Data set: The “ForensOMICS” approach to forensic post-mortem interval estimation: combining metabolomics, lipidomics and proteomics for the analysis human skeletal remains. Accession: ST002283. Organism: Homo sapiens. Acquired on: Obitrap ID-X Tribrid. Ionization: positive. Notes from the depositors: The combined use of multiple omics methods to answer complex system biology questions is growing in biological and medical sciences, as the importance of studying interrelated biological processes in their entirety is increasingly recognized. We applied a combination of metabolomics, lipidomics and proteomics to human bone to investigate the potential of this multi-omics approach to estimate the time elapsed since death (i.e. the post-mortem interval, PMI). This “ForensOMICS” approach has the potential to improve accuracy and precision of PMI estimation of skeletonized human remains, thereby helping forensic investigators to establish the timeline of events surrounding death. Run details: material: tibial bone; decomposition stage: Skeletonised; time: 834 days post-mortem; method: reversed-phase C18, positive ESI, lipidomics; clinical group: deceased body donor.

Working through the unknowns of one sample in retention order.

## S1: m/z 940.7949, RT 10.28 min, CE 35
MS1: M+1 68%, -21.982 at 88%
(119.0853,7) <C9H11+>
(121.1010,6) <C9H13+>
(129.0347,6)
(135.1165,7) <C10H15+>
(145.1011,8) <C11H13+>
(172.0274,6)
(179.1430,26) <C12H19O+>
(180.9853,8)
(183.0738,7)
(252.9994,8)
(277.2162,58) <C18H29O2+>
(334.2655,8)
(478.6983,9)
(601.5190,100) <C39H69O4+>
(607.6080,9)
(613.4821,92) <C39H65O5+>
(615.4984,96) <C39H67O5+>
(706.9433,8)
(760.3750,9)
(836.5151,10)
Annotation: Ion C59H106NO7+, likely [M+NH4]+ of C59H102O7; structure open. This scan alone may not settle the call.

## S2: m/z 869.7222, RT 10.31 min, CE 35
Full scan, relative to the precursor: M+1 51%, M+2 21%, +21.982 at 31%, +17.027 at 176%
(95.0487,1) <C6H7O+>
(95.0854,2) <C7H11+>
(111.0289,1) <C2H7O5+>
(126.9945,1)
(130.0648,15)
(131.0681,3)
(151.1114,2) <C10H15O+>
(155.9551,2)
(172.8074,2)
(277.2158,6) <C18H29O2+>
(321.2393,3)
(340.3002,9)
(341.3032,8) <C21H41O3+>
(342.3073,3)
(366.3149,5)
(367.3196,7) <C23H43O3+>
(368.3270,4)
(556.8063,2)
(575.5012,5) <C37H67O4+>
(587.4647,8) <C37H63O5+>
(613.4810,8) <C39H65O5+>
(615.4979,6) <C39H67O5+>
(622.5812,2)
(699.8594,2)
(869.7184,100) <C55H97O7+ (precursor)>
Annotation: Tentative composition C55H97O7+. Class: Glycerolipids. This scan alone may not settle the call.

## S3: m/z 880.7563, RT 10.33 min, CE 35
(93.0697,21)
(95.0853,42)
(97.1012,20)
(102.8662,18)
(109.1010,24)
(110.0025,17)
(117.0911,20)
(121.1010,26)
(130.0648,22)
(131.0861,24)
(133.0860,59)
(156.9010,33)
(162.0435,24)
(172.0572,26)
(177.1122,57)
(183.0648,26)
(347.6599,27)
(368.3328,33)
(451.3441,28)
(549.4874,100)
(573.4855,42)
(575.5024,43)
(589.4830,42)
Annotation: Small ions: 130.0648 C9H8N+, 121.1010 C9H13+, 117.0911 C6H13O2+, 109.1010 C8H13+, 97.1012 C7H13+, 95.0853 C7H11+, 93.0697 C7H9+. No formula scored well. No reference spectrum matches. The spectrum may be mixed.

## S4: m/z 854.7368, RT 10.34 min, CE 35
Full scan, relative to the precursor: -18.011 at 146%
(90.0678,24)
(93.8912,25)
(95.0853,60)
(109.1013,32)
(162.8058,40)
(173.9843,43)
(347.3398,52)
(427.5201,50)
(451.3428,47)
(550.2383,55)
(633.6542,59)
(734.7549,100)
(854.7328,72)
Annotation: Small ions: 109.1013 C8H13+, 95.0853 C7H11+. No formula scored well. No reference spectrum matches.

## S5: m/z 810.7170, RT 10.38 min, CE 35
(95.0856,18) <C7H11+>
(96.9061,16)
(109.1011,16) <C8H13+>
(111.0910,25)
(130.0649,87)
(179.1438,21) <C12H19O+>
(218.9203,22)
(223.8385,21)
(265.2523,96) <C18H33O+>
(283.2622,53) <C18H35O2+>
(286.3311,24)
(287.3237,24)
(340.3005,89) <C24H38N+>
(354.3162,100) <C25H40N+>
(386.0138,23)
(389.0376,26)
(512.9439,26)
(537.4520,28) <C33H61O5+>
(633.6617,26)
(710.7554,57)
(747.5956,31)
(792.6260,34)
Annotation: Ion formula C49H96NO7+; adduct and structure open. This scan alone may not settle the call.

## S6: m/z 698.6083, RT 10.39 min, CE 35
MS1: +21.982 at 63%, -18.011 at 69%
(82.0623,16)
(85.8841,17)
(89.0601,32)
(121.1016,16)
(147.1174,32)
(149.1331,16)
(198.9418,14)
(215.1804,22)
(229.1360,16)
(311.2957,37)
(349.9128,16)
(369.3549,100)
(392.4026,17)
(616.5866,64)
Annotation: Tentative composition C45H80NO4+. This scan alone may not settle the call.

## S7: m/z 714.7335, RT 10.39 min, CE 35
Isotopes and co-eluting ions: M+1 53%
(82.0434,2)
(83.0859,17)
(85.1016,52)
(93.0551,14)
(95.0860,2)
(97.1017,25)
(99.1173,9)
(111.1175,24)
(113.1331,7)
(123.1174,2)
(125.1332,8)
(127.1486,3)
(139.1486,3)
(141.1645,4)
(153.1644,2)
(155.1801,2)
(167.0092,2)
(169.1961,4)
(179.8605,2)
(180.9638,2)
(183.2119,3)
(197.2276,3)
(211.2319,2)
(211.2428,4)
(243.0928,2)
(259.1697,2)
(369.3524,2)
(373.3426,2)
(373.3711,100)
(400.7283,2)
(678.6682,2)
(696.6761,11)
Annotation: Small ions: 99.1173 C7H15+, 97.1017 C7H13+, 93.0551 C3H9O3+, 85.1016 C6H13+, 83.0859 C6H11+. No formula scored well. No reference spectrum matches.

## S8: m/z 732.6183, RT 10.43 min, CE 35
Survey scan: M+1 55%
(83.0854,1)
(85.1010,4) <C6H13+>
(89.0595,5)
(97.1010,4)
(99.1167,1)
(102.9846,33) <C3H3O2S+>
(111.1166,2)
(120.9952,100) <C3H5O3S+>
(125.1322,1)
(133.0857,5)
(139.1481,1)
(169.1950,1)
(177.1121,3)
(193.0165,27) <C6H9O5S+>
(197.2264,1)
(211.0271,15) <C6H11O6S+>
(253.2892,3)
(319.2266,1)
(369.3524,3)
(373.2784,9)
(445.2994,2)
(463.3101,7) <C24H47O6S+>
(547.3334,5)
(715.5200,2)
(715.5901,2)
Annotation: Tentative composition C42H86NO6S+.
Candidates for C42H82O6S [M+NH4]+, with the chance of each: 24% octadecyl 3-(3-octadecoxy-3-oxopropyl)sulfonylpropanoate, CCCCCCCCCCCCCCCCCCOC(=O)CCS(=O)(=O)CCC(=O)OCCCCCCCCCCCCCCCCCC; 76% not listed

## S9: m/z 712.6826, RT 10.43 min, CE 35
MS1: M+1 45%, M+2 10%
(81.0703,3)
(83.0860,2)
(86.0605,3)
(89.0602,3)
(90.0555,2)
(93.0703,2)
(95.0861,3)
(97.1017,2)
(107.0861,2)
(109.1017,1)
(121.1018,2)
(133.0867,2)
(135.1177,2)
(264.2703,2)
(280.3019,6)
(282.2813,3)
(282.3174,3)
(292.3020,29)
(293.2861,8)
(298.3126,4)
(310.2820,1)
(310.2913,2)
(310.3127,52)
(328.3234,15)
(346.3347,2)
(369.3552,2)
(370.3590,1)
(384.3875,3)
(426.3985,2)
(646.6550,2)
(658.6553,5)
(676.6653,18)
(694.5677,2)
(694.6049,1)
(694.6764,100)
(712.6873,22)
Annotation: Ion formula C44H90NO5+; adduct and structure open. This scan alone may not settle the call.

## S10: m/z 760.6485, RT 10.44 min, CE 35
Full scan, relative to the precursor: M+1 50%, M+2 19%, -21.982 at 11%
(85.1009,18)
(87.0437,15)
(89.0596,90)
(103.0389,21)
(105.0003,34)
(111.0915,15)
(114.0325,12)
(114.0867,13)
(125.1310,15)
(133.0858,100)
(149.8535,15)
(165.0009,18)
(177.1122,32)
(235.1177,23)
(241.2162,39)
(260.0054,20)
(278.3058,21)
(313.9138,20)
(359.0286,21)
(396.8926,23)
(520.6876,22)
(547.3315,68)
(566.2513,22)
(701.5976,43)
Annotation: Small ions: 111.0915 C6H11N2+, 103.0389 C4H7O3+, 89.0596 C4H9O2+, 87.0437 C4H7O2+, 85.1009 C6H13+. No formula scored well. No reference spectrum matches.

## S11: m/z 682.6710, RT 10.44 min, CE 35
(81.0697,4)
(83.0853,4) <C6H11+>
(85.1010,4)
(87.0439,4) <C4H7O2+>
(89.0595,17)
(95.0854,6) <C7H11+>
(97.1011,2)
(109.1010,4) <C8H13+>
(121.1012,3)
(133.0857,11)
(135.1168,5) <C10H15+>
(147.1169,5) <C11H15+>
(161.1324,4)
(177.1120,5)
(243.2104,3)
(264.2685,18) <C18H34N+>
(265.2529,3)
(270.2794,2)
(278.2842,2)
(282.2792,23) <C18H36NO+>
(292.3000,5) <C20H38N+>
(296.2948,3)
(300.2896,16) <C18H38NO2+>
(310.3102,6) <C20H40NO+>
(318.3002,8) <C18H40NO3+>
(328.3208,4)
(354.3734,3)
(367.3371,4)
(369.3257,2)
(369.3523,45) <C27H45+>
(382.4053,8) <C25H52NO+>
(496.2707,3)
(646.6492,13) <C43H84NO2+ (2 H2O lost)>
(664.6606,100) <C43H86NO3+ (H2O lost)>
(665.4597,3)
(682.6710,37) <C43H88NO4+ (precursor)>
Annotation: Ion C43H88NO4+, likely [M+H]+ of C43H87NO4; structure open. Class: Sphingolipids. The spectrum may be mixed.

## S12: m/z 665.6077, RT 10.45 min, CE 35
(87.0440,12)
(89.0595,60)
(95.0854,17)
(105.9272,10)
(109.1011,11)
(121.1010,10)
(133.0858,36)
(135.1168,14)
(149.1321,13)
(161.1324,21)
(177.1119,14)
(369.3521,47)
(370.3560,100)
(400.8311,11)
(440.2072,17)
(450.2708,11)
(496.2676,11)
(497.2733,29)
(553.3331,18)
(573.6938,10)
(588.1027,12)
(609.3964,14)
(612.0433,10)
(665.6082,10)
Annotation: Tentative composition C45H78NO2+. What was isolated is the M+1 isotope of that ion. The spectrum may be mixed.

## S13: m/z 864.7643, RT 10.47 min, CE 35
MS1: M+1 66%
(93.0696,5) <C7H9+>
(95.0853,15) <C7H11+>
(97.1008,4) <C7H13+>
(105.0696,3)
(107.0853,4)
(109.1009,8) <C8H13+>
(119.0853,3)
(121.1009,7) <C9H13+>
(123.1167,6) <C9H15+>
(135.1166,7) <C10H15+>
(149.1323,3)
(200.2372,3)
(235.2051,5) <C16H27O+>
(243.2103,4) <C18H27+>
(245.2265,4) <C18H29+>
(261.2213,13) <C18H29O+>
(263.2372,6) <C18H31O+>
(313.2735,8) <C19H37O3+>
(317.2465,3)
(499.4522,4)
(517.4605,3)
(523.4720,3)
(547.4724,22) <C35H63O4+>
(549.4878,59) <C35H65O4+>
(551.5033,18) <C35H67O4+>
(563.4643,6) <C35H63O5+>
(564.4700,4)
(565.4751,3)
(573.4877,100)
(575.5037,16) <C37H67O4+>
(577.5190,24) <C37H69O4+>
(590.4827,4)
(591.4941,7)
(601.5189,18)
(811.7156,8) <C53H95O5+ (2 H2O + NH3 lost)>
(829.7269,34) <C53H97O6+ (H2O + NH3 lost)>
Annotation: Ion formula C53H102NO7+; adduct and structure open.

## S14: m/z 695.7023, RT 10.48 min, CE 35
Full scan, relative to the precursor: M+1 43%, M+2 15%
(81.0697,1)
(82.0650,2)
(95.0854,1)
(252.2685,9) <C17H34N+>
(264.2685,100) <C18H34N+>
(282.2791,12) <C18H36NO+>
(368.3893,2)
(602.6237,2)
(614.6233,10) <C42H80NO+ (C2H11NO2 lost)>
(632.6339,57) <C42H82NO2+ (C2H9NO lost)>
Annotation: Ion C44H91N2O3+, likely [M+NH4]+ of C44H87NO3; structure open.

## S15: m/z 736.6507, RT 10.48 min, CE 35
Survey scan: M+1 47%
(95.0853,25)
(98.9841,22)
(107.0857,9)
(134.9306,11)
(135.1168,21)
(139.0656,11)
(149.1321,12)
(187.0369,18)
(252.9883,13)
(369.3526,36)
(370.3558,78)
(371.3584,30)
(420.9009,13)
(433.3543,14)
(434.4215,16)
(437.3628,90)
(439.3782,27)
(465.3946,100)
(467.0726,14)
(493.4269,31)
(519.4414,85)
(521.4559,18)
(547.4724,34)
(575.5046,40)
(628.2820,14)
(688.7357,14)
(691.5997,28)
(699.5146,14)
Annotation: Tentative composition C49H84NO3+. What was isolated is the M+2 isotope of that ion.

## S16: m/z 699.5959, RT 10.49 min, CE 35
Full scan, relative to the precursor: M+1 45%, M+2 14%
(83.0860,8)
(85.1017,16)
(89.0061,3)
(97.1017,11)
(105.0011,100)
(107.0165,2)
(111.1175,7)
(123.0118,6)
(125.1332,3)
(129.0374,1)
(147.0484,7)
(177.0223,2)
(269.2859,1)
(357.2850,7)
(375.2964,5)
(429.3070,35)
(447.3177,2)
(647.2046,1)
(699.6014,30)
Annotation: Small ions: 97.1017 C7H13+, 85.1017 C6H13+, 83.0860 C6H11+. No formula scored well. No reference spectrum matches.
